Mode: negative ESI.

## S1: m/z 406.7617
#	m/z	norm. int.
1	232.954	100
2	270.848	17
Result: Likely inorganic or metal-containing ion. (p = 0.65). Elutes at 5.4 min. Energy setting: 35.

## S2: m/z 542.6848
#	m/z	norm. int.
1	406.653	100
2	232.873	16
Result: Likely inorganic or metal-containing ion. (p = 0.65). Elutes at 5.4 min. Energy setting: 35.

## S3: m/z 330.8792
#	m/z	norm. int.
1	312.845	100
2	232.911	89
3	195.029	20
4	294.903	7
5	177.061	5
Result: Likely inorganic or metal-containing ion. (p = 0.65). Elutes at 5.7 min. Energy setting: 35.

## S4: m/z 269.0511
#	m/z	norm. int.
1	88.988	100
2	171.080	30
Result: Tentative composition C8H13O10-. (p = 0.57). Elutes at 5.9 min. Energy setting: 35.
Peaks: 88.988 C2HO4-

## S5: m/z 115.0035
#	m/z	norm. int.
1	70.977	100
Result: Tentative composition C4H3O4-. Another ion of the same compound would help confirm this. Some main peaks are unassigned, so the spectrum may be mixed. Elutes at 7.6 min. Energy setting: 35.

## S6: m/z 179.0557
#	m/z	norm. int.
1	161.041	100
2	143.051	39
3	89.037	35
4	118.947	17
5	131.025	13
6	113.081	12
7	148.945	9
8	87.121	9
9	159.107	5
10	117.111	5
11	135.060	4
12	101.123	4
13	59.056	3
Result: Tentative composition C6H11O6-. Another ion of the same compound would help confirm this. Some main peaks are unassigned, so the spectrum may be mixed. Elutes at 12.4 min. Energy setting: 35.

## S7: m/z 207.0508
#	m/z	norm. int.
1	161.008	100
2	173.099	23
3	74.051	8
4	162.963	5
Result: Tentative composition C7H11O7-. Another ion of the same compound would help confirm this. (p = 0.81). Elutes at 14.8 min. Energy setting: 35.
Peaks: 161.008 C5H5O6- loss of C2H6O

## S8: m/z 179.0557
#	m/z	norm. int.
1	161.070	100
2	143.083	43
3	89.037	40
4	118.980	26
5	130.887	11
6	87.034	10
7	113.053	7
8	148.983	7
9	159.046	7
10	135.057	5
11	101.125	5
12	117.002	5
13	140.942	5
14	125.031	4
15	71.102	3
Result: Tentative composition C6H11O6-. Another ion of the same compound would help confirm this. Some main peaks are unassigned, so the spectrum may be mixed. Elutes at 17.4 min. Energy setting: 35.

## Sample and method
Listed for the study as a whole: Jatropha curcas, blank sample
Instrument: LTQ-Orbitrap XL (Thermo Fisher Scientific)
Sample metadata: isolate: KDRI2022_SE15_JC0002; dev stage: stage 2; tissue: fruit
Data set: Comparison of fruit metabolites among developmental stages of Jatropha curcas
